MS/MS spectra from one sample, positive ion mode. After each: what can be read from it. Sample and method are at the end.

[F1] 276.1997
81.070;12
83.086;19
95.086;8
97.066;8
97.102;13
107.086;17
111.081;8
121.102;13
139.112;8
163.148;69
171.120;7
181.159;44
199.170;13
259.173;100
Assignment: Neutral losses: NH3 to 259.173. Formula candidates: C14H30NO2S+, score 0.87. If right, neutral C14H29NO2S, [M+H]+. Assuming C14H30NO2S+: main product ions: 259.173 C14H27O2S+, 199.170 C12H23O2+, 181.159 C12H21O+, 171.120 C10H19S+, 163.148 C12H19+, 139.112 C9H15O+, 121.102 C9H13+, 111.081 C7H11O+, 107.086 C8H11+, 97.102 C7H13+, 97.066 C6H9O+, 95.086 C7H11+, 83.086 C6H11+, 81.070 C6H9+. Retention 7.4 min.

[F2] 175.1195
84.045;15 = C4H6NO+ (C2H9N3O lost)
84.081;7 = C5H10N+ (CH5N3O2 lost)
111.056;10 = C5H7N2O+ (CH8N2O lost)
112.076;6
112.087;9 = C5H10N3+ (CH5NO2 lost)
115.087;11 = C5H11N2O+ (CH4N2O lost)
116.071;75 = C5H10NO2+ (CH5N3 lost)
129.066;10 = C5H9N2O2+ (CH6N2 lost)
130.050;14
130.098;29 = C5H12N3O+ (CH3NO lost)
157.061;15
157.109;5 = C6H13N4O+ (H2O lost)
158.093;26 = C6H12N3O2+ (NH3 lost)
175.119;100 = C6H15N4O2+ precursor
Assignment: Likely Arginine, NC(N)=NCCCC(N)C(=O)O (C6H14N4O2, [M+H]+). Likely class: Carboxylic acids and derivatives. Estimated probability 0.74. Retention 0.4 min.
Possible structures for C6H14N4O2 [M+H]+ (probability): Arginine, NC(N)=NCCCC(N)C(=O)O 0.74; something else 0.26

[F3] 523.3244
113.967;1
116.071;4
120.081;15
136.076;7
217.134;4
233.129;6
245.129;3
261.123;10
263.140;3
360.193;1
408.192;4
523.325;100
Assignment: Low-mass fragments fit 136.076 C8H10NO+, 120.081 C8H10N+, 116.071 C5H10NO2+. Retention 4.8 min.

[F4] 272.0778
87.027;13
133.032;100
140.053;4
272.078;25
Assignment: Formula candidates: C12H18NO2S2+, score 0.86. If right, neutral C12H17NO2S2, [M+H]+. Assuming C12H18NO2S2+: main product ions: 140.053 C7H10NS+, 133.032 C5H9O2S+, 87.027 C4H7S+. Retention 3.4 min.

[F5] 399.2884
107.086;31 = C8H11+
108.081;20
119.086;23 = C9H11+
168.102;100
211.149;20 = C16H19+ (C10H20O3 lost)
225.164;21 = C17H21+ (C9H18O3 lost)
247.170;29 = C16H23O2+ (C10H16O lost)
261.185;34 = C17H25O2+ (C9H14O lost)
274.144;53
275.175;27
293.186;34
363.268;22 = C26H35O+ (2 H2O lost)
381.279;48 = C26H37O2+ (H2O lost)
399.290;57 = C26H39O3+ precursor
Assignment: Tentative composition C26H39O3+. Estimated probability 0.62. Retention 7.0 min.

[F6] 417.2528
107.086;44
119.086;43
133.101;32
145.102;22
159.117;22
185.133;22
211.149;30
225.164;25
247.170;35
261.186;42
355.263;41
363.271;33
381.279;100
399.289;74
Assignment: Low-mass fragments fit 159.117 C12H15+, 145.102 C11H13+, 133.101 C10H13+, 119.086 C9H11+, 107.086 C8H11+. Retention 7.0 min.

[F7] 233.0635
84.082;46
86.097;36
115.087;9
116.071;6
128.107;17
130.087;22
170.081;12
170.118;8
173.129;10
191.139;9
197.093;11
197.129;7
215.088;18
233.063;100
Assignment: Unassigned. Retention 0.4 min.

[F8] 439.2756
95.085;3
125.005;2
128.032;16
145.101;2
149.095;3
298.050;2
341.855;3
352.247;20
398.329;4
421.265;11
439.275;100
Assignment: Neutral losses: H2O to 421.265. Low-mass fragments fit 145.101 C11H13+, 95.085 C7H11+. Retention 9.3 min.

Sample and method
Source: Mus musculus
Instrument: Q Exactive
Preparation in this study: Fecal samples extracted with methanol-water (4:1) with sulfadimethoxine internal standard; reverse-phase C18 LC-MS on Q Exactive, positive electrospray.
Run details: extract: methanol-water (4:1); method: C18 reverse phase, positive ESI, Q Exactive; time: day 96; treatment: iron-deficient diet; health: healthy; material: feces
Dataset: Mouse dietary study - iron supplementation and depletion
